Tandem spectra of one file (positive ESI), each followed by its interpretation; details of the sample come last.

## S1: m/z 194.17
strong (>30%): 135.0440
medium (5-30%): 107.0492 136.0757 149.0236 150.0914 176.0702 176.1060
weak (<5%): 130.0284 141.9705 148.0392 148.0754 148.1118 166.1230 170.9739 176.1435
No confident formula. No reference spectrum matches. Retention time: 3.2 min.

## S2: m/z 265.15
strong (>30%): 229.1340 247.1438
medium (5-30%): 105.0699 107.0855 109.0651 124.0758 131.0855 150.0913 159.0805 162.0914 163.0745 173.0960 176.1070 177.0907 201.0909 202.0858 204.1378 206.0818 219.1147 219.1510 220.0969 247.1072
No confident formula. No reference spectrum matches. Retention time: 3.2 min.

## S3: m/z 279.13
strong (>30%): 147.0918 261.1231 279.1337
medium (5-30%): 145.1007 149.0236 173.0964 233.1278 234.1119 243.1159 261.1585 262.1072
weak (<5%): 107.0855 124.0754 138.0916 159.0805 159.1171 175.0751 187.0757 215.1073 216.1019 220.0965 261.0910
No confident formula. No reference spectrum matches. Retention time: 3.2 min.

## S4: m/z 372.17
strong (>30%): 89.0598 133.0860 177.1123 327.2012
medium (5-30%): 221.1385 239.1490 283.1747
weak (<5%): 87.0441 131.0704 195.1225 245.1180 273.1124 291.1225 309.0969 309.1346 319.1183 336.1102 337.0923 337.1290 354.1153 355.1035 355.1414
Likely metal adduct ion. A better scan would help confirm this. (p = 0.78). Retention time: 3.3 min.

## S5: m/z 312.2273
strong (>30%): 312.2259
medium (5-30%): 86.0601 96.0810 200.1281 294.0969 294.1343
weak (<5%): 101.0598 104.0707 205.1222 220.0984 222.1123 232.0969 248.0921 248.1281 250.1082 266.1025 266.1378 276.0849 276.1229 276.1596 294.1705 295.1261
By mass alone: 104.0707 C4H10NO2+, 101.0598 C5H9O2+, 96.0810 C6H10N+, 86.0601 C4H8NO+. No confident formula. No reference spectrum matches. Retention time: 3.3 min.

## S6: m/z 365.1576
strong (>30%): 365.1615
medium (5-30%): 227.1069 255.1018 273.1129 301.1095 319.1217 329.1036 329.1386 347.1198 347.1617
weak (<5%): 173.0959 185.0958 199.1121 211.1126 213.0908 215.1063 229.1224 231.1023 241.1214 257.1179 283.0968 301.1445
No confident formula. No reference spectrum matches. Retention time: 3.3 min.

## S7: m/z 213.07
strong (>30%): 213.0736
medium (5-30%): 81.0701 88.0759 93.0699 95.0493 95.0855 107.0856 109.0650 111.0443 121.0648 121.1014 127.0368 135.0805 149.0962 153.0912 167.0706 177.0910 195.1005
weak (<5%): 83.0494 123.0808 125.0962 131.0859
By mass alone: 135.0805 C9H11O+, 121.0648 C8H9O+, 109.0650 C7H9O+, 107.0856 C8H11+, 95.0855 C7H11+, 95.0493 C6H7O+, 93.0699 C7H9+, 88.0759 C4H10NO+. No confident formula. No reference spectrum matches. Retention time: 3.3 min.

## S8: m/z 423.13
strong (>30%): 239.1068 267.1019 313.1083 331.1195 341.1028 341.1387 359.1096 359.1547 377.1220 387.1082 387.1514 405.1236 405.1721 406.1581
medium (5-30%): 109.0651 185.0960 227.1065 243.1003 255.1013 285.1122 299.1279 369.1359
Likely metal adduct ion. (p = 0.65). Retention time: 3.4 min.

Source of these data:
Source given for the study: environmental samples
Instrument: Q Exactive
Preparation in this study: Seawater dissolved organic matter extracted by solid phase extraction on PPL cartridges; analysed by LC-MS/MS on a Q Exactive.
Study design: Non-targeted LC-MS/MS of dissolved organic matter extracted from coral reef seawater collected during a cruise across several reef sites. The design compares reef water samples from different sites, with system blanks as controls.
This injection: material: coral reef seawater dissolved organic matter; setting: coral reef; extract: PPL solid phase extraction
Project: Coral Reef DOM - HRAMP
Repository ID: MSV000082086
